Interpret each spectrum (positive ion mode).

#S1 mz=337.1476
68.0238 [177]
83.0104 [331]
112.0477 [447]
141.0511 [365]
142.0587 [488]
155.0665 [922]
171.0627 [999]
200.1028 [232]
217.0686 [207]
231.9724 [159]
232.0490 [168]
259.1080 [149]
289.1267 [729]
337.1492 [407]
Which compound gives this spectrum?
Unassigned. Observed at 5.9 min.

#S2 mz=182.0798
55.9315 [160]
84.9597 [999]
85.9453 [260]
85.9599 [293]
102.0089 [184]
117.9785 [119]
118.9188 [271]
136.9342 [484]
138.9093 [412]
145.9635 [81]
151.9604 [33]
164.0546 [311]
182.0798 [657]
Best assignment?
Composition C7H13NNaO3+; not identified further. This ion alone may not settle the call. Much of the strong signal is not assigned to this ion. Observed at 5.7 min.

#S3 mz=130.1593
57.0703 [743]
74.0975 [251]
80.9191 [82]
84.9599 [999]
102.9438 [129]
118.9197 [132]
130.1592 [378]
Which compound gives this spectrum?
Composition C8H20N+; not identified further. Observed at 4.9 min.

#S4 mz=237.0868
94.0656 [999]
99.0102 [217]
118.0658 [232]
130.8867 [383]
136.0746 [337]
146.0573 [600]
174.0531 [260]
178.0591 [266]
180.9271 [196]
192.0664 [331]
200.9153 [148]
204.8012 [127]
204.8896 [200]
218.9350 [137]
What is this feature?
[M+H]+ of C11H12N2O4; best candidate, uncertain: Formylkynurenine, NC(CC(=O)c1ccccc1NC=O)C(=O)O. Observed at 4.3 min.

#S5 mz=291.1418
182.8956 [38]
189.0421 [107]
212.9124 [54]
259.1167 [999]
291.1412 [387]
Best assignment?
Ion formula probably C11H24NaO7+. Confidence 0.58. Observed at 6.0 min.
Fragment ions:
- 291.1412 = precursor
- 259.1167 = C10H20NaO6+

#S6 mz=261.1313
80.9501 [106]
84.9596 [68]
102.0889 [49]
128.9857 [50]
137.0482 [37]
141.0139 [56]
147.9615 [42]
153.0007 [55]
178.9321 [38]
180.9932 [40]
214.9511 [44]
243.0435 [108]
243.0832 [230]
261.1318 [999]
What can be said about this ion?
Ion formula probably C10H22NaO6+. This ion alone may not settle the call. Observed at 5.4 min.

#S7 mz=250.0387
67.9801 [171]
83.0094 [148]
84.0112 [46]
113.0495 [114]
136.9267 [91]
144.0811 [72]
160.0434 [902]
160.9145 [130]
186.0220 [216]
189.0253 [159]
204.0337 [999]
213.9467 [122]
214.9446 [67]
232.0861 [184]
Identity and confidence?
Neutral losses: CH2O2 to 204.0337, CH2O2 + H2O to 186.0220. Candidate ion formulas, none certain: C8H12NO6S+, score 0.20. Observed at 4.2 min.

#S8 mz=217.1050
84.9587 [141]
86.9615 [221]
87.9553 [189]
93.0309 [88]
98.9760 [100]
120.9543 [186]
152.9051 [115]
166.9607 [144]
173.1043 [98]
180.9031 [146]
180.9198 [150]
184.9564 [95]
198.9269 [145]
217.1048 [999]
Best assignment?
Unassigned. Observed at 6.0 min.

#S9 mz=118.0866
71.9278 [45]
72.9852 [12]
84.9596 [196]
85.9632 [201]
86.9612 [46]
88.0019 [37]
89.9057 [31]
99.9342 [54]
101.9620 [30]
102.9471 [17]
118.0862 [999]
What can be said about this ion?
Reads as inorganic or metal-containing ion. Confidence 0.80. Observed at 6.0 min.

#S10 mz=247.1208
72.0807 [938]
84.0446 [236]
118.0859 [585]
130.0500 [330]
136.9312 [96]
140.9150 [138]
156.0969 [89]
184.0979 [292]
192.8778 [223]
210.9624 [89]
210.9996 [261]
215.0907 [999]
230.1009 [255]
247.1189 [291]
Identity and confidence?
Unassigned. Observed at 4.1 min.

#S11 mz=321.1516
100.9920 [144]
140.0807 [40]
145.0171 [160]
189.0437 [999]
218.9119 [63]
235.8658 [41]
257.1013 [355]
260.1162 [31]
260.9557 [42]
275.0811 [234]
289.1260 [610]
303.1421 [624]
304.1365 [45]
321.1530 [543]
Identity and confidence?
Neutral losses: H2O to 303.1421, CH4O to 289.1260. Observed at 5.9 min.

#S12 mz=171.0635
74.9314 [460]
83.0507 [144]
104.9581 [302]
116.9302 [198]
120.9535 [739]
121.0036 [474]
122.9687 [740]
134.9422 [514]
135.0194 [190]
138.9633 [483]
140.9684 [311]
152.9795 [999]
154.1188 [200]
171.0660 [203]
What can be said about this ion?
Reads as inorganic or metal-containing ion. Confidence 0.80. Observed at 4.1 min.

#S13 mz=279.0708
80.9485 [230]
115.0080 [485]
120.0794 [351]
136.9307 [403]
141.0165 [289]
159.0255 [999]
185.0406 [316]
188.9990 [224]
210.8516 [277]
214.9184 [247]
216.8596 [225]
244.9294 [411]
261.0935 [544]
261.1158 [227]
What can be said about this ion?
Unassigned. Observed at 5.1 min.

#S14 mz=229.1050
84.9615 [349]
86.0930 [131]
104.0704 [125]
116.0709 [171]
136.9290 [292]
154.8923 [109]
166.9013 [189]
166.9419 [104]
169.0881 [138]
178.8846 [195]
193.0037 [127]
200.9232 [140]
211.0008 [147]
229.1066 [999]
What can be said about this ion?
No confident match or formula. Observed at 5.2 min.

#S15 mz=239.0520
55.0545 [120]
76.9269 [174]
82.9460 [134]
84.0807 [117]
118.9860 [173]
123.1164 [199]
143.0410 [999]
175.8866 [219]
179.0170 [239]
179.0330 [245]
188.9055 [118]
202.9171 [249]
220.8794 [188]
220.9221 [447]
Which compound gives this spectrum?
Unknown. Observed at 4.1 min.

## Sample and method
Source: Mus musculus
MS platform: 6545 Q-TOF LC/MS
Health: ARDS
Material: bronchoalveolar lavage fluid
Extract: chloroform-methanol-water (1:3:1)
Treatment: ARDS, engineered EVs (IL10)
Latitude and longitude as deposited: 40.00 N, 83.02 W
Title: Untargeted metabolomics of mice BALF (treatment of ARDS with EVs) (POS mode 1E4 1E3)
